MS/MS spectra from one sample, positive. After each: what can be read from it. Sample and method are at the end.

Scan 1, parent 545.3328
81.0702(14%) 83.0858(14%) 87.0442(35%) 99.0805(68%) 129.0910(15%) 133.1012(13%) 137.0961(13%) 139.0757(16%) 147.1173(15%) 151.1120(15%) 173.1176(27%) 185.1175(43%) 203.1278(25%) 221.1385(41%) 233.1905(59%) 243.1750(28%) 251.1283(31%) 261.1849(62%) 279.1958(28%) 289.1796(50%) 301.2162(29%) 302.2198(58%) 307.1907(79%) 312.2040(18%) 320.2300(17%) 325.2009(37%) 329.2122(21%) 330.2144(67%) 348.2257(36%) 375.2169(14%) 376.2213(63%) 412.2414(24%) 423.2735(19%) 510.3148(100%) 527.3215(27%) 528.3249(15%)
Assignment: Mass differences fit H2O to 527.3215. Low-mass fragments fit 173.1176 C9H17O3+, 147.1173 C11H15+, 137.0961 C9H13O+, 133.1012 C10H13+, 129.0910 C7H13O2+, 99.0805 C6H11O+, 87.0442 C4H7O2+, 83.0858 C6H11+, 81.0702 C6H9+. No formula scored well. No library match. Elutes at 579 s.

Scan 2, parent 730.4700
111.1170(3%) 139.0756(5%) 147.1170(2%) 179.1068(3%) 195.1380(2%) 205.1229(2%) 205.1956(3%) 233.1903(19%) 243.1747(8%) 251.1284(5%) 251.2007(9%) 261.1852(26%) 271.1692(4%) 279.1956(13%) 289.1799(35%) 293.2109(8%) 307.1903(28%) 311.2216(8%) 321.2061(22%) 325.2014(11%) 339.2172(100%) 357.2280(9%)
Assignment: Candidate ion formulas, none certain: C45H64NO7+, score 0.18. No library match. Elutes at 567 s.

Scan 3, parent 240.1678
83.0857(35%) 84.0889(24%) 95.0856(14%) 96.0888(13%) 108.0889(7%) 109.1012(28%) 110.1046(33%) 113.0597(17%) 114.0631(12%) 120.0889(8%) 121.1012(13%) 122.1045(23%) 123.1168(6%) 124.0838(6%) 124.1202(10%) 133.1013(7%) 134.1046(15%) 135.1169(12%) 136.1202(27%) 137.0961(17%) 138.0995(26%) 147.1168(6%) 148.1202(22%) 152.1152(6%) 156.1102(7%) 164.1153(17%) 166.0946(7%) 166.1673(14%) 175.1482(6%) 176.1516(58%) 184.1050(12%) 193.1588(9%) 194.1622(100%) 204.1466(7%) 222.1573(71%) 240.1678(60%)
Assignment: Ion formula C14H23O3+; adduct and structure open. The selected precursor is its M+1 isotope peak. Elutes at 515 s.

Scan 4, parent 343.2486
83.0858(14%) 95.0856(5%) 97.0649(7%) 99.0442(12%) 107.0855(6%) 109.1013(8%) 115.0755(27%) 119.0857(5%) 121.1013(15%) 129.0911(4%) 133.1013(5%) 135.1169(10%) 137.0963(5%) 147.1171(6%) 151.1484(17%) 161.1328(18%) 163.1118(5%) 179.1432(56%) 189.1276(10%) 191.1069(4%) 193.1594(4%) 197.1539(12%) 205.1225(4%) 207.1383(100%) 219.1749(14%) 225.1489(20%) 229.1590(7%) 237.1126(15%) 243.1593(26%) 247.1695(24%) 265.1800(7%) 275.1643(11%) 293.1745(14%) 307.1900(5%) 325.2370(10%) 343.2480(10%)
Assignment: Tentative composition C19H35O5+. Elutes at 556 s.
Ranked candidates for C19H34O5 [M+H]+: CC(C)(O)C(=O)C1(C)CCC(C(=O)OCCCCCCO)C1(C)C, p=0.10; C=C(C)C(CC)OC(=O)CC(O)C(C)(C)C(=O)C(C)C(O)C(C)C, p=0.04; other, p=0.86
Peak assignments: 83.0858 C6H11+; 95.0856 C7H11+; 97.0649 C6H9O+; 99.0442 C5H7O2+; 107.0855 C8H11+; 109.1013 C8H13+; 115.0755 C6H11O2+; 119.0857 C9H11+; 133.1013 C10H13+; 137.0963 C9H13O+; 147.1171 C11H15+ (C8H20O5 lost); 151.1484 C11H19+ (C8H16O5 lost); 161.1328 C12H17+ (C7H18O5 lost); 163.1118 C11H15O+ (C8H20O4 lost); 179.1432 C12H19O+ (C7H16O4 lost); 197.1539 C12H21O2+ (C7H14O3 lost); 225.1489 C13H21O3+ (C6H14O2 lost); 229.1590 C16H21O+ (C3H14O4 lost); 243.1593 C13H23O4+ (C6H12O lost); 247.1695 C16H23O2+ (C3H12O3 lost); 265.1800 C16H25O3+ (C3H10O2 lost); 325.2370 C19H33O4+ (H2O lost); 343.2480 C19H35O5+ precursor

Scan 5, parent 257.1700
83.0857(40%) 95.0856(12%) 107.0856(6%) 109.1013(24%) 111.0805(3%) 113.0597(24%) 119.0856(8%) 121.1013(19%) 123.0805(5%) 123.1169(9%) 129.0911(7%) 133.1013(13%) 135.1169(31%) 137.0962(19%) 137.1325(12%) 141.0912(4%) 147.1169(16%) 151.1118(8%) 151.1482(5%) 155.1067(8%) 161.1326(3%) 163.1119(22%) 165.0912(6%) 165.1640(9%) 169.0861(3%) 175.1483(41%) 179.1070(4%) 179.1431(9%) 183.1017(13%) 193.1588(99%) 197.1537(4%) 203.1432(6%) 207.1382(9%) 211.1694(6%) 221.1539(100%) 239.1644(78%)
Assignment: Low-mass fragments fit 165.1640 C12H21+, 137.1325 C10H17+, 137.0962 C9H13O+, 109.1013 C8H13+, 107.0856 C8H11+, 95.0856 C7H11+, 83.0857 C6H11+. No formula scored well. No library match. Elutes at 546 s.

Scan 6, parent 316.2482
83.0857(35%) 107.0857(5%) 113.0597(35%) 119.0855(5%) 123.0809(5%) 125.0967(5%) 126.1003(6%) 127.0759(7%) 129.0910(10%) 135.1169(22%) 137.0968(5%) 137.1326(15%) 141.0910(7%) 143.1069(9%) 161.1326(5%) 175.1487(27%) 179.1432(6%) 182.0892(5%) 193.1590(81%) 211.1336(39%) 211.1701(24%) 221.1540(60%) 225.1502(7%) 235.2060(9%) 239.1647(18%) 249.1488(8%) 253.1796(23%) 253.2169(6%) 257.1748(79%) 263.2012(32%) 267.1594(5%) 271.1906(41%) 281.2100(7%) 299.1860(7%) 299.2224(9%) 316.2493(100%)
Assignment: Tentative composition C17H34NO4+. Elutes at 573 s.
Peak assignments: 83.0857 C6H11+; 107.0857 C8H11+; 113.0597 C6H9O2+; 119.0855 C9H11+ (C8H23NO4 lost); 123.0809 C8H11O+ (C9H23NO3 lost); 125.0967 C8H13O+ (C9H21NO3 lost); 127.0759 C7H11O2+ (C10H23NO2 lost); 129.0910 C7H13O2+ (C10H21NO2 lost); 137.0968 C9H13O+ (C8H21NO3 lost); 137.1326 C10H17+ (C7H17NO4 lost); 141.0910 C8H13O2+ (C9H21NO2 lost); 143.1069 C8H15O2+ (C9H19NO2 lost); 161.1326 C12H17+ (C5H17NO4 lost); 211.1701 C13H23O2+ (C4H11NO2 lost); 221.1540 C14H21O2+ (C3H13NO2 lost); 235.2060 C16H27O+ (CH7NO3 lost); 239.1647 C14H23O3+ (C3H11NO lost); 253.1796 C15H25O3+ (C2H9NO lost); 253.2169 C16H29O2+ (CH5NO2 lost); 257.1748 C14H25O4+ (C3H9N lost); 263.2012 C17H27O2+ (2 H2O + NH3 lost); 271.1906 C15H27O4+ (C2H7N lost); 299.2224 C17H31O4+ (NH3 lost); 316.2493 C17H34NO4+ precursor

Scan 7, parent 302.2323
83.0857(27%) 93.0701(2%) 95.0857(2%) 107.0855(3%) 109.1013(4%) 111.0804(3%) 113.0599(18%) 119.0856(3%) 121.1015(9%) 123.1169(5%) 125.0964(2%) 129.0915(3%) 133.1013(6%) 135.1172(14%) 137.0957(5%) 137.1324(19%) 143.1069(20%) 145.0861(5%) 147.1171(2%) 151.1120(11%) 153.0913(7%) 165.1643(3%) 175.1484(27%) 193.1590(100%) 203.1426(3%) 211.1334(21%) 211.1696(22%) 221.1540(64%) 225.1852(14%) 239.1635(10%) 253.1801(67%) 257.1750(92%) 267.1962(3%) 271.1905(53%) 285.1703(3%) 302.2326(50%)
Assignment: Tentative composition C16H32NO4+. Another ion of the same compound would help confirm this. Elutes at 573 s.
Peak assignments: 83.0857 C6H11+; 109.1013 C8H13+ (C8H19NO4 lost); 113.0599 C6H9O2+ (C10H23NO2 lost); 133.1013 C10H13+ (C6H19NO4 lost); 137.0957 C9H13O+ (C7H19NO3 lost); 137.1324 C10H17+ (C6H15NO4 lost); 143.1069 C8H15O2+ (C8H17NO2 lost); 145.0861 C7H13O3+ (C9H19NO lost); 153.0913 C9H13O2+ (C7H19NO2 lost); 175.1484 C13H19+ (C3H13NO4 lost); 193.1590 C13H21O+ (C3H11NO3 lost); 211.1696 C13H23O2+ (C3H9NO2 lost); 221.1540 C14H21O2+ (C2H11NO2 lost); 225.1852 C14H25O2+ (C2H7NO2 lost); 239.1635 C14H23O3+ (C2H9NO lost); 253.1801 C15H25O3+ (CH7NO lost); 257.1750 C14H25O4+ (C2H7N lost); 271.1905 C15H27O4+ (CH5N lost); 302.2326 C16H32NO4+ precursor

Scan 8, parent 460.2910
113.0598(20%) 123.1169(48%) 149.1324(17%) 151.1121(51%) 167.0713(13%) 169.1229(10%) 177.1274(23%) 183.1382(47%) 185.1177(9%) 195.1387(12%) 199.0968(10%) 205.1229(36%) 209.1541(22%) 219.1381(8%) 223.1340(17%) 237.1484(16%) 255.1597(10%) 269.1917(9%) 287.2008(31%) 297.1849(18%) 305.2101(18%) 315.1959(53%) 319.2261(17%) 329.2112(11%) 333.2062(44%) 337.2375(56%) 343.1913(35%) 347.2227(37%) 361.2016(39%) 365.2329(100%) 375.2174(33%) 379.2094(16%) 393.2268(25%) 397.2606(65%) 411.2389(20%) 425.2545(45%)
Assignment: Tentative composition C23H42NO8+. Elutes at 554 s.
Ranked candidates for C23H38O8 [M+NH4]+: C=C(C(=O)OC)C1CCC(C)(O)C2CCC(C)(O2)C(OC(C)=O)CCC(C)(O)C(O)C1, p=0.14; other, p=0.86
Peak assignments: 113.0598 C6H9O2+; 149.1324 C11H17+; 167.0713 C9H11O3+; 169.1229 C10H17O2+; 177.1274 C12H17O+; 183.1382 C11H19O2+; 185.1177 C10H17O3+; 195.1387 C12H19O2+; 199.0968 C10H15O4+; 205.1229 C13H17O2+; 209.1541 C13H21O2+; 219.1381 C14H19O2+; 223.1340 C13H19O3+; 237.1484 C14H21O3+; 255.1597 C14H23O4+; 297.1849 C20H25O2+ (C3H17NO6 lost); 315.1959 C20H27O3+ (C3H15NO5 lost); 319.2261 C20H31O3+ (C3H11NO5 lost); 329.2112 C21H29O3+ (C2H13NO5 lost); 333.2062 C20H29O4+ (C3H13NO4 lost); 337.2375 C20H33O4+ (C3H9NO4 lost); 343.1913 C21H27O4+ (C2H15NO4 lost); 347.2227 C21H31O4+ (C2H11NO4 lost); 361.2016 C21H29O5+ (C2H13NO3 lost); 365.2329 C21H33O5+ (C2H9NO3 lost); 375.2174 C22H31O5+ (CH11NO3 lost); 393.2268 C22H33O6+ (CH9NO2 lost); 397.2606 C22H37O6+ (CH5NO2 lost); 411.2389 C22H35O7+ (CH7NO lost); 425.2545 C23H37O7+ (H2O + NH3 lost)

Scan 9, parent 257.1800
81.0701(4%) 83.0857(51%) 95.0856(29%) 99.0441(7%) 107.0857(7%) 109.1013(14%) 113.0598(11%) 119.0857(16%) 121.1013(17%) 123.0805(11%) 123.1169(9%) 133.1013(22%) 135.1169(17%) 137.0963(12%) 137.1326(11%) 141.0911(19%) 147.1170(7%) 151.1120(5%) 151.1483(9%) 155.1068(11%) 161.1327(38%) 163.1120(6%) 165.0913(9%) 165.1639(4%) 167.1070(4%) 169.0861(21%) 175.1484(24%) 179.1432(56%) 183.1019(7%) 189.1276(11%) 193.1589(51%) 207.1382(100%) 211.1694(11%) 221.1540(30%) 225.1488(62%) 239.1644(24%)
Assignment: Low-mass fragments fit 151.1483 C11H19+, 137.1326 C10H17+, 109.1013 C8H13+, 107.0857 C8H11+, 83.0857 C6H11+. No formula scored well. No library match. Elutes at 582 s.

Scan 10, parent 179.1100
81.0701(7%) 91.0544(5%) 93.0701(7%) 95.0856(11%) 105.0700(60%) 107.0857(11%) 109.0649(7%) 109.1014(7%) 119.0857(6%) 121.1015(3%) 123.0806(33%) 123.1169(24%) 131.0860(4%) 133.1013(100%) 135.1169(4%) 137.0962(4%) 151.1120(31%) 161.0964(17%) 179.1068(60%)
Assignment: No formula scored well. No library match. Elutes at 510 s.

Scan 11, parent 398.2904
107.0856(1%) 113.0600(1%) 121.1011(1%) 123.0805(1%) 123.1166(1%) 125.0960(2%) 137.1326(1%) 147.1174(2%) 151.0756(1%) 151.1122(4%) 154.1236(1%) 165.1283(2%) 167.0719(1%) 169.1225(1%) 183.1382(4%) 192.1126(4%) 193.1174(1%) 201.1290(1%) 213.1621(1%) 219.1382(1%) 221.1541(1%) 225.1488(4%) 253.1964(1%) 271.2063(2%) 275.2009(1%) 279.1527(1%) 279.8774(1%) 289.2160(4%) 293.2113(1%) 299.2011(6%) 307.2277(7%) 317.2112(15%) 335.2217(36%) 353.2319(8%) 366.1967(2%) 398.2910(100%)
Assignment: Tentative composition C22H40NO5+. A better scan would help confirm this. Elutes at 541 s.
Peak assignments: 125.0960 C8H13O+; 147.1174 C11H15+; 165.1283 C11H17O+; 183.1382 C11H19O2+; 225.1488 C13H21O3+ (C9H19NO2 lost); 271.2063 C19H27O+ (C3H13NO4 lost); 289.2160 C19H29O2+ (C3H11NO3 lost); 299.2011 C20H27O2+ (C2H13NO3 lost); 307.2277 C19H31O3+ (C3H9NO2 lost); 317.2112 C20H29O3+ (C2H11NO2 lost); 335.2217 C20H31O4+ (C2H9NO lost); 353.2319 C20H33O5+ (C2H7N lost); 398.2910 C22H40NO5+ precursor

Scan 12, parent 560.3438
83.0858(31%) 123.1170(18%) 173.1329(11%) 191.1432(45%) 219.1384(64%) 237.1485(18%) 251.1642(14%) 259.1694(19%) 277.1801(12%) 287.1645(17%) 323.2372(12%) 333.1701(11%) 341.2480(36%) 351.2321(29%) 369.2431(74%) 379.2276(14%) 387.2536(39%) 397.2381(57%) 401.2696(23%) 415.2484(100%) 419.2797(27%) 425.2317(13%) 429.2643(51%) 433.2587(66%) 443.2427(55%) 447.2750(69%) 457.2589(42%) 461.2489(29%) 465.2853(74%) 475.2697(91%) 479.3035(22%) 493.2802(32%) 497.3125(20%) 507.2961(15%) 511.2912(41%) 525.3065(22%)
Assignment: Tentative composition C28H50NO10+. Elutes at 550 s.
Peak assignments: 83.0858 C6H11+; 173.1329 C13H17+; 191.1432 C13H19O+; 219.1384 C14H19O2+; 237.1485 C14H21O3+; 251.1642 C15H23O3+; 259.1694 C17H23O2+; 277.1801 C17H25O3+; 287.1645 C18H23O3+; 397.2381 C25H33O4+ (C3H17NO6 lost); 401.2696 C25H37O4+ (C3H13NO6 lost); 415.2484 C25H35O5+ (C3H15NO5 lost); 419.2797 C25H39O5+ (C3H11NO5 lost); 429.2643 C26H37O5+ (C2H13NO5 lost); 433.2587 C25H37O6+ (C3H13NO4 lost); 443.2427 C26H35O6+ (C2H15NO4 lost); 447.2750 C26H39O6+ (C2H11NO4 lost); 457.2589 C27H37O6+ (CH13NO4 lost); 465.2853 C26H41O7+ (C2H9NO3 lost); 475.2697 C27H39O7+ (CH11NO3 lost); 493.2802 C27H41O8+ (CH9NO2 lost); 497.3125 C27H45O8+ (CH5NO2 lost); 507.2961 C28H43O8+ (2 H2O + NH3 lost); 511.2912 C27H43O9+ (CH7NO lost); 525.3065 C28H45O9+ (H2O + NH3 lost)

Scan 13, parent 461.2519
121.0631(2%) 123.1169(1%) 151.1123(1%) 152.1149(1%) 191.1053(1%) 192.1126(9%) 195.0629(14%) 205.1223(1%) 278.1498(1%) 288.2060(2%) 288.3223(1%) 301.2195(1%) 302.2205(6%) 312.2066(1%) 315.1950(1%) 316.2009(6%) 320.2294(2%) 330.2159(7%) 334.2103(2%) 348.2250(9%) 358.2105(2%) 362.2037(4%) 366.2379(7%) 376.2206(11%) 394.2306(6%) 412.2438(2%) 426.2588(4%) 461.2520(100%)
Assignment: No formula scored well. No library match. Elutes at 558 s.

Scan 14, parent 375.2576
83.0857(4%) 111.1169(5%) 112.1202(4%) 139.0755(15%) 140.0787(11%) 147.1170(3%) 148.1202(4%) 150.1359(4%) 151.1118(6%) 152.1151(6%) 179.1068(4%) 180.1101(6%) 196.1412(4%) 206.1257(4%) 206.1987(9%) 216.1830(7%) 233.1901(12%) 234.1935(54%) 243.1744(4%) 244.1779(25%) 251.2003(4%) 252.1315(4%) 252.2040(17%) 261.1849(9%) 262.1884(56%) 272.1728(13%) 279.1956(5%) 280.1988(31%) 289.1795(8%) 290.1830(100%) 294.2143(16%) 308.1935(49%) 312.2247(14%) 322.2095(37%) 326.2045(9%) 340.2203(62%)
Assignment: Ion formula C19H36NO6+; adduct and structure open. The selected precursor is its M+1 isotope peak. Elutes at 558 s.

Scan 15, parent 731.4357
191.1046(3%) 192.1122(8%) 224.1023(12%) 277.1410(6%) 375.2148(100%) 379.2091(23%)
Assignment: Candidate ion formulas, none certain: C39H64NaO11+, score 0.44. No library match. Elutes at 563 s.

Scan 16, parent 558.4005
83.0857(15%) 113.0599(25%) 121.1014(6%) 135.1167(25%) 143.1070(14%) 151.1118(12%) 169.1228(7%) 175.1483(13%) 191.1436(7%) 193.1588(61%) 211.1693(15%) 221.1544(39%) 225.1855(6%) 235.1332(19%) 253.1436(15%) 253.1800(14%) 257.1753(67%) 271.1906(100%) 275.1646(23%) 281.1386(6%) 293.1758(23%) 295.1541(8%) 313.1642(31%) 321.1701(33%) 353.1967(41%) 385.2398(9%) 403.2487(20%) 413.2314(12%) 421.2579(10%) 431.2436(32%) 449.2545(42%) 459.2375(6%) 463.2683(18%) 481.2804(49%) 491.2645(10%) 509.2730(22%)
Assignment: Tentative composition C30H56NO8+. Elutes at 574 s.
Peak assignments: 83.0857 C6H11+; 113.0599 C6H9O2+; 143.1070 C8H15O2+; 169.1228 C10H17O2+; 175.1483 C13H19+; 191.1436 C13H19O+; 193.1588 C13H21O+; 211.1693 C13H23O2+; 221.1544 C14H21O2+; 225.1855 C14H25O2+; 235.1332 C14H19O3+; 253.1436 C14H21O4+; 253.1800 C15H25O3+; 257.1753 C14H25O4+; 271.1906 C15H27O4+; 275.1646 C17H23O3+; 281.1386 C15H21O5+; 293.1758 C17H25O4+; 295.1541 C16H23O5+; 313.1642 C16H25O6+

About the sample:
Source given for the study: environmental samples
Mass spectrometer: Q Exactive
Preparation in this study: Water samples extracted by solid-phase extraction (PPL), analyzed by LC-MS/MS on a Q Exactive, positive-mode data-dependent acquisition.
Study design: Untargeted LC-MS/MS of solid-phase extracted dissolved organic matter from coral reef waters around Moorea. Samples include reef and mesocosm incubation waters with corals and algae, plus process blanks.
Setting: coral reef, Moorea
Material: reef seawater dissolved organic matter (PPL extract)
Extract: solid-phase extraction (PPL)
Dataset: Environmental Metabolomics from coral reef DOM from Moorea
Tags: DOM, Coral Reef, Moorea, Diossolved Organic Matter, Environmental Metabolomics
